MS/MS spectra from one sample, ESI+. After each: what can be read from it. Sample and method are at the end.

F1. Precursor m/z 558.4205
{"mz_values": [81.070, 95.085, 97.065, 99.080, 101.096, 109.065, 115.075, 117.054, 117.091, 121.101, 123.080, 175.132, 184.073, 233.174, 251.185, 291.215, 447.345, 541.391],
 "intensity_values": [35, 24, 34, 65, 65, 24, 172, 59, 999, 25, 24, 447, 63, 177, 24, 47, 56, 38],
 "ann": ["", "", "", "C6H11O+", "C6H13O+", "", "C6H11O2+", "C5H9O3+", "C6H13O2+", "", "", "C9H19O3+", "", "C12H25O4+", "", "C15H31O5+", "", ""]}
-> [M+NH4]+ of C27H56O10; best candidate, uncertain: PPG (9), CC(O)COC(C)COC(C)COC(C)COC(C)COC(C)COC(C)COC(C)COC(C)CO. Class: Organooxygen compounds. RT = 8.2 min.
Possible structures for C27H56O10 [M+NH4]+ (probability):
- PPG (9), CC(O)COC(C)COC(C)COC(C)COC(C)COC(C)COC(C)COC(C)COC(C)CO 0.66
- none of these 0.34

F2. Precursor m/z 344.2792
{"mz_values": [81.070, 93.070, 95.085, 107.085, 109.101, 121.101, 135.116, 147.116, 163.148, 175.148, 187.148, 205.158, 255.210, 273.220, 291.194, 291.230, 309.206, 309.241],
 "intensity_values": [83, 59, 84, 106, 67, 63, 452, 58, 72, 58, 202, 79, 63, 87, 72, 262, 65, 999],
 "ann": ["C6H9+", "C7H9+", "C7H11+", "C8H11+", "C8H13+", "", "C10H15+", "C11H15+", "C12H19+", "C13H19+", "C14H19+", "", "C19H27+ (loss of H11NO4)", "C19H29O+ (loss of H9NO3)", "", "C19H31O2+ (loss of 2 H2O + NH3)", "", "C19H33O3+ (loss of H2O + NH3)"]}
-> C19H38NO4+; most likely C19H34O4 as [M+NH4]+. No structure assigned. RT = 8.2 min

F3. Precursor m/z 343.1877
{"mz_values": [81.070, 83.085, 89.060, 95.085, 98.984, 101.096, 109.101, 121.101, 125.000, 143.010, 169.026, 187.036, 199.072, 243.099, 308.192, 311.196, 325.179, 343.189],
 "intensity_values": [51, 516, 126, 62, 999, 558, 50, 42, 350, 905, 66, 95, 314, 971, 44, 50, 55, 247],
 "ann": ["C6H9+", "C6H11+", "C4H9O2+", "C7H11+", "H4O4P+", "C6H13O+", "C8H13+", "", "C2H6O4P+", "C2H8O5P+", "C4H10O5P+", "C4H12O6P+", "C6H16O5P+", "C8H20O6P+", "", "", "", "precursor"]}
-> [M+H]+ of C14H31O7P; best candidate, uncertain: bis(2-butoxyethyl) 2-hydroxyethyl phosphate, CCCCOCCOP(=O)(OCCO)OCCOCCCC. Class: Organic phosphoric acids and derivatives. RT = 8.1 min.
Possible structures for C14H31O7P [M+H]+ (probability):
- bis(2-butoxyethyl) 2-hydroxyethyl phosphate, CCCCOCCOP(=O)(OCCO)OCCOCCCC 0.62
- CCCCOCCOCCOP(=O)(O)OCCOCCCC (in silico) 0.05
- none of these 0.33

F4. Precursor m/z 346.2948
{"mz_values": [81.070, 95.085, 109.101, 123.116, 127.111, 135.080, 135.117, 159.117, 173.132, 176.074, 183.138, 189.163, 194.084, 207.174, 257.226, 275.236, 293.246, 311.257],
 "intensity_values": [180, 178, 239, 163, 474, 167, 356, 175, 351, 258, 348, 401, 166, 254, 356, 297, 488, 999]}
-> Mass differences fit H2O + NH3 to 311.257. Candidate ion formulas, none certain: C19H40NO4+ (score 0.77, explains 87%). The first would be C19H36O4 as [M+NH4]+. If C19H40NO4+: main product ions: 311.257 C19H35O3+, 293.246 C19H33O2+, 275.236 C19H31O+, 257.226 C19H29+, 189.163 C14H21+, 183.138 C11H19O2+, 173.132 C13H17+, 135.117 C10H15+, 135.080 C9H11O+, 127.111 C8H15O+, 123.116 C9H15+, 109.101 C8H13+, 95.085 C7H11+, 81.070 C6H9+. RT = 8.1 min

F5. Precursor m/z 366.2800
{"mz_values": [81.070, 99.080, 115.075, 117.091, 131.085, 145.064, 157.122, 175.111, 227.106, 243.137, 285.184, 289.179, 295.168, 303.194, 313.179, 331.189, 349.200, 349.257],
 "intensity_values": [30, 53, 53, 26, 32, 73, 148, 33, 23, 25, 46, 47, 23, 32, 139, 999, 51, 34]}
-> Low-mass fragments fit 157.122 C9H17O2+, 115.075 C6H11O2+, 99.080 C6H11O+. RT = 8.3 min

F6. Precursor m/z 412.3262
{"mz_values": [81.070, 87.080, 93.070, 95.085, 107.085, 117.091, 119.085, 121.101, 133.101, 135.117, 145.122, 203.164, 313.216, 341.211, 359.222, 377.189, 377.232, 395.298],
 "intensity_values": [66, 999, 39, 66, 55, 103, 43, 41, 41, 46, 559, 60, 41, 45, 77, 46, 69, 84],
 "ann": ["C6H9+", "C5H11O+", "", "C7H11+", "C8H11+", "C6H13O2+", "C9H11+", "", "", "C10H15+", "C8H17O2+", "C11H23O3+", "", "", "", "", "", ""]}
-> [M+NH4]+ of C20H42O7; a weak lead is CCOCC(C)OCC(C)OCC(C)OCC(C)OCC(C)OCC(C)O or something close to it. Class: Organooxygen compounds. RT = 8.5 min.
Possible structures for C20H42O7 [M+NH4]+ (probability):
- CCOCC(C)OCC(C)OCC(C)OCC(C)OCC(C)OCC(C)O 0.37
- CCOC(C)COC(C)COC(C)COC(C)COC(C)COC(C)CO 0.06
- none of these 0.57

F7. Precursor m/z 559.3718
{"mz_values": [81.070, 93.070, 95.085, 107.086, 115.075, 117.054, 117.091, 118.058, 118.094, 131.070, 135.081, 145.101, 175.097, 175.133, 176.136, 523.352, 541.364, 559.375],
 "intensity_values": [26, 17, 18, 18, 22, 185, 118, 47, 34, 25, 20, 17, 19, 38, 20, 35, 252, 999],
 "ann": ["C6H9+", "C7H9+", "C7H11+", "C8H11+", "C6H11O2+", "C5H9O3+", "C6H13O2+", "", "", "C6H11O3+", "C9H11O+", "", "C8H15O4+", "C9H19O3+", "", "C32H47N2O4+ (loss of 2 H2O)", "C32H49N2O5+ (loss of H2O)", "precursor"]}
-> Best ion formula, uncertain: C32H51N2O6+. A better scan would help confirm this. RT = 8.1 min

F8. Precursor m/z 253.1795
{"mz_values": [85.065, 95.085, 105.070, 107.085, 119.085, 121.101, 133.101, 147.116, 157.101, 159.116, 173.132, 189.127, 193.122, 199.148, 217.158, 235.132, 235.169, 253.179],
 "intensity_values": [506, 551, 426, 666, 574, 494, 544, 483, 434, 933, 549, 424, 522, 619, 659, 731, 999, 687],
 "ann": ["C5H9O+", "C7H11+", "C8H9+", "C8H11+", "C9H11+", "", "", "C11H15+", "C12H13+ (loss of C3H12O3)", "", "C13H17+ (loss of C2H8O3)", "C13H17O+ (loss of C2H8O2)", "C12H17O2+ (loss of C3H8O)", "C15H19+ (loss of 3 H2O)", "C15H21O+ (loss of 2 H2O)", "", "C15H23O2+ (loss of H2O)", "precursor"]}
-> C15H25O3+; most likely C15H24O3 as [M+H]+. No structure assigned. RT = 8.0 min

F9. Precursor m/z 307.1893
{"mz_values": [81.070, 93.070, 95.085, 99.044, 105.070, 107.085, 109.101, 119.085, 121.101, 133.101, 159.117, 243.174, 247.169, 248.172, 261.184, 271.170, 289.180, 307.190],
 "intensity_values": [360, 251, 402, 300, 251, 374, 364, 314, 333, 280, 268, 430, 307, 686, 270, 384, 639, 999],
 "ann": ["C6H9+", "C7H9+", "C7H11+", "C5H7O2+", "C8H9+", "C8H11+", "C8H13+", "C9H11+", "", "", "", "C17H23O+ (loss of CH2O2 + H2O)", "C16H23O2+ (loss of C2H4O2)", "", "C17H25O2+ (loss of CH2O2)", "", "", "precursor"]}
-> Composition C18H27O4+; not identified further. RT = 8.0 min

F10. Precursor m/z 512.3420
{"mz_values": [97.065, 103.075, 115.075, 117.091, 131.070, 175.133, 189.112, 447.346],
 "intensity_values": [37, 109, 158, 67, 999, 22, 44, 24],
 "ann": ["", "C5H11O2+", "C6H11O2+", "C6H13O2+", "C6H11O3+", "", "C9H17O4+", ""]}
-> Best ion formula, uncertain: C24H50NO10+. RT = 8.1 min

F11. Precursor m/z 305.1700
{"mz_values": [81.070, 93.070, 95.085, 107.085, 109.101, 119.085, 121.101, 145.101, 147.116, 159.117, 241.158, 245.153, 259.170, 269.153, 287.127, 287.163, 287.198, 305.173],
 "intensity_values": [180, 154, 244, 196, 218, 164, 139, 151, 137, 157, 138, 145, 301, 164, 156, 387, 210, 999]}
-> Low-mass fragments fit 147.116 C11H15+, 119.085 C9H11+, 109.101 C8H13+, 107.085 C8H11+, 95.085 C7H11+, 93.070 C7H9+, 81.070 C6H9+. RT = 8.2 min

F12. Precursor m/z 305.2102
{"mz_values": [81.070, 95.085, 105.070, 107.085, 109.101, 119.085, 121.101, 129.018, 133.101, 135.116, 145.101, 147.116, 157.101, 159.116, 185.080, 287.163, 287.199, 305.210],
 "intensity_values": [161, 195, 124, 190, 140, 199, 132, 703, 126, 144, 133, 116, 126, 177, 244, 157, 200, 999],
 "ann": ["C6H9+", "C7H11+", "C8H9+", "C8H11+", "C8H13+", "C9H11+", "", "", "", "C10H15+", "", "C11H15+", "C12H13+", "", "", "", "C19H27O2+ (loss of H2O)", "precursor"]}
-> C19H29O3+; most likely C19H28O3 as [M+H]+. No structure assigned. RT = 8.5 min

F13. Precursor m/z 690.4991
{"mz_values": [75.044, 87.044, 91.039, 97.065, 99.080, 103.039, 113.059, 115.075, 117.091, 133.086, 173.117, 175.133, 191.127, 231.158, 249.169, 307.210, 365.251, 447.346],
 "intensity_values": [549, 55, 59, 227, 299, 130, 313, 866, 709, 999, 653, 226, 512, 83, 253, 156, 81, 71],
 "ann": ["C3H7O2+", "C4H7O2+", "C3H7O3+", "C6H9O+", "C6H11O+", "C4H7O3+", "C6H9O2+", "C6H11O2+", "C6H13O2+", "", "C9H17O3+", "C9H19O3+", "C9H19O4+", "C12H23O4+", "C12H25O5+", "C15H31O6+", "C18H37O7+", ""]}
-> C33H72NO13+; most likely C33H68O13 as [M+NH4]+. No structure assigned. RT = 8.2 min

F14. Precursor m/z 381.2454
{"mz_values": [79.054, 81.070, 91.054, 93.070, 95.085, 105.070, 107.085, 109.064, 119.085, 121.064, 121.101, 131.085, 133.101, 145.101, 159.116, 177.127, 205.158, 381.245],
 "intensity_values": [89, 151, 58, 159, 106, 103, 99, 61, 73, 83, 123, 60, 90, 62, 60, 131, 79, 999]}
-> Candidate ion formulas, none certain: C22H37O3S+ (score 0.57, explains 100%). If C22H37O3S+: fragments: 205.158 C14H21O+, 177.127 C12H17O+, 131.085 C10H11+, 121.064 C8H9O+, 119.085 C9H11+, 109.064 C7H9O+, 107.085 C8H11+, 105.070 C8H9+, 95.085 C7H11+, 93.070 C7H9+, 91.054 C7H7+, 81.070 C6H9+, 79.054 C6H7+. RT = 8.2 min

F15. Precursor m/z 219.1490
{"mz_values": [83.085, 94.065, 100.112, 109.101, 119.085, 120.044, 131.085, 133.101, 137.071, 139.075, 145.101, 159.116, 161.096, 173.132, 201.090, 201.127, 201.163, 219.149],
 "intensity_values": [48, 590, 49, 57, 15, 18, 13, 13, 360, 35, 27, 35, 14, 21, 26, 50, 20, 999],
 "ann": ["C6H11+", "C6H8N+", "C6H14N+", "C8H13+", "", "", "", "", "C7H9N2O+ (loss of C6H10)", "", "", "", "", "", "", "", "", "precursor"]}
-> [M+H]+ of C13H18N2O, probably 1-cyclohexyl-3-phenylurea, O=C(Nc1ccccc1)NC1CCCCC1. Class: Benzene and substituted derivatives. RT = 8.3 min.
Possible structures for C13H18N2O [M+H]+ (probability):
- 1-cyclohexyl-3-phenylurea, O=C(Nc1ccccc1)NC1CCCCC1 0.77
- none of these 0.23

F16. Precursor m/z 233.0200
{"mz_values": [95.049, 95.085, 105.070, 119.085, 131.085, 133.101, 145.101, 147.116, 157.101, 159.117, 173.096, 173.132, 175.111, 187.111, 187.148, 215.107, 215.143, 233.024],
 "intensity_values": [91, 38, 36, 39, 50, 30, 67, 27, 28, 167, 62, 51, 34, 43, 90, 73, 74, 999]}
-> Low-mass fragments fit 95.049 C6H7O+. RT = 8.0 min

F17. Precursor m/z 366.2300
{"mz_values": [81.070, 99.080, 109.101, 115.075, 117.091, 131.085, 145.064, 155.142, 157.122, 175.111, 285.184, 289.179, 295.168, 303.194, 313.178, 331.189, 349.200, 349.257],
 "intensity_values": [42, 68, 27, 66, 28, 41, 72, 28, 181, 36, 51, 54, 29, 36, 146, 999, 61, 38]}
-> Low-mass fragments fit 157.122 C9H17O2+, 115.075 C6H11O2+, 99.080 C6H11O+. RT = 8.3 min

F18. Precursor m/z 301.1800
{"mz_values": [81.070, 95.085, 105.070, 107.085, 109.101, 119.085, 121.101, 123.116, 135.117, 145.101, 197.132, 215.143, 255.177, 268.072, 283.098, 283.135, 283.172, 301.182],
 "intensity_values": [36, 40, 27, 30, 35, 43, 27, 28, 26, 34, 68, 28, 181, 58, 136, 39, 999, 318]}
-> Composition C19H25O3+; not identified further. Possibly formed in the source. RT = 8.0 min

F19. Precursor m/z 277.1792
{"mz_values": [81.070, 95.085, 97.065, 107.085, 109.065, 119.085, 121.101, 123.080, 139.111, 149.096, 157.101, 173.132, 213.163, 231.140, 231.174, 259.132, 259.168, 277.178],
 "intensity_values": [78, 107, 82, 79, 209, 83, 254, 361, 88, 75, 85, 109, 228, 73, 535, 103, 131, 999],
 "ann": ["C6H9+", "C7H11+", "C6H9O+", "C8H11+", "C7H9O+", "C9H11+", "", "C8H11O+", "C9H15O+", "C10H13O+", "C12H13+", "C13H17+", "C16H21+ (loss of CH2O2 + H2O)", "", "C16H23O+ (loss of CH2O2)", "", "C17H23O2+ (loss of H2O)", "precursor"]}
-> [M+H]+ of C17H24O3; best candidate, uncertain: 13-Keto-8(14)-Podocarpen-18-oic acid, CC1(C(=O)O)CCCC2(C)C3CCC(=O)C=C3CCC12. RT = 7.9 min.
Possible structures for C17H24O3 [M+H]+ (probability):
- 13-Keto-8(14)-Podocarpen-18-oic acid, CC1(C(=O)O)CCCC2(C)C3CCC(=O)C=C3CCC12 0.59
- CC1(C(=O)O)CCC2C(CCC3=CC(=O)CCC32C)C1 0.04
- CC(C)=C1CC(C)(C(=O)O)C23CCCC12CC(=O)CC3 0.03
- none of these 0.34

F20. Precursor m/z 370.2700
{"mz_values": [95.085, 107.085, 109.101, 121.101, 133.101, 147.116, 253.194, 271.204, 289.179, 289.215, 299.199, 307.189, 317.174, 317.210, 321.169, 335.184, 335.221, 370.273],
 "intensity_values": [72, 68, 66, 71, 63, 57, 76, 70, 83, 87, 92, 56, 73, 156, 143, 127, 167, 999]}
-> Low-mass fragments fit 147.116 C11H15+, 109.101 C8H13+, 107.085 C8H11+, 95.085 C7H11+. RT = 8.1 min

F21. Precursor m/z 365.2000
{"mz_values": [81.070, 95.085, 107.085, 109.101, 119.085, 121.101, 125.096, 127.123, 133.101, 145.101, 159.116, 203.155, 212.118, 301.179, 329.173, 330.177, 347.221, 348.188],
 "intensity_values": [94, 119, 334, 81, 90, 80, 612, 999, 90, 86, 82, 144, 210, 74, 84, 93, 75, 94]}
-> Reads as calcium adduct ion (CaC16H36NO3Cl+). A better scan would help confirm this. RT = 8.3 min

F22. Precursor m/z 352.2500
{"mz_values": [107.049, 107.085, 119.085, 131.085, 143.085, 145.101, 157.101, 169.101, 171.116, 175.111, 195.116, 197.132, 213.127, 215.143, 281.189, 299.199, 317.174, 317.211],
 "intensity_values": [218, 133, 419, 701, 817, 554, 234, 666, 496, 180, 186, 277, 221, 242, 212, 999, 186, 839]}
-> Low-mass fragments fit 143.085 C11H11+, 131.085 C10H11+, 119.085 C9H11+, 107.085 C8H11+, 107.049 C7H7O+. RT = 8.0 min

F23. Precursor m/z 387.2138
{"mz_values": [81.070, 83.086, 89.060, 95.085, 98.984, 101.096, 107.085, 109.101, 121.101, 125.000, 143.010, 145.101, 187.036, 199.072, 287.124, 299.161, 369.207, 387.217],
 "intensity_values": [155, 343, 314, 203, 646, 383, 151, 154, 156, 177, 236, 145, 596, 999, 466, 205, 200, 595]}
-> Candidate ion formulas, none certain: C16H36O8P+ (score 0.65, explains 96%); C21H32NaO5+ (score 0.14, explains 96%). The first would be C16H35O8P as [M+H]+. If C16H36O8P+: assigned ions: 299.161 C12H28O6P+, 287.124 C10H24O7P+, 199.072 C6H16O5P+, 187.036 C4H12O6P+, 143.010 C2H8O5P+, 125.000 C2H6O4P+, 109.101 C8H13+, 107.085 C8H11+, 101.096 C6H13O+, 98.984 H4O4P+, 95.085 C7H11+, 89.060 C4H9O2+, 83.086 C6H11+, 81.070 C6H9+. RT = 8.3 min

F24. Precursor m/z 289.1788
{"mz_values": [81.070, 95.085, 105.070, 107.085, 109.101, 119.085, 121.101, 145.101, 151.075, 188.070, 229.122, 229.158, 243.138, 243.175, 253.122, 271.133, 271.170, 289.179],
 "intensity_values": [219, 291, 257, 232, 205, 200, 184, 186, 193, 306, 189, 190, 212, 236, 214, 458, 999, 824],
 "ann": ["C6H9+", "C7H11+", "C8H9+", "C8H11+", "C8H13+", "C9H11+", "", "", "C9H11O2+", "", "C15H17O2+ (loss of C3H8O)", "C16H21O+ (loss of C2H4O2)", "C16H19O2+ (loss of C2H6O)", "C17H23O+ (loss of CH2O2)", "", "", "", "precursor"]}
-> Composition C18H25O3+; not identified further. RT = 8.3 min

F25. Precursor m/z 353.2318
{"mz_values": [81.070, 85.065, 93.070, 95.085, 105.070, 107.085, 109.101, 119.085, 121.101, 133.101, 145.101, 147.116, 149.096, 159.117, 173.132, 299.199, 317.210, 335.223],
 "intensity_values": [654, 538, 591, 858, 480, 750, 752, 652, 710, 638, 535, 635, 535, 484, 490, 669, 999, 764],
 "ann": ["C6H9+", "C5H9O+", "C7H9+", "C7H11+", "C8H9+", "C8H11+", "C8H13+", "C9H11+", "", "", "", "C11H15+", "C10H13O+", "", "C13H17+", "C20H27O2+ (loss of 3 H2O)", "C20H29O3+ (loss of 2 H2O)", ""]}
-> Composition C20H33O5+; not identified further. A better scan would help confirm this. RT = 8.4 min
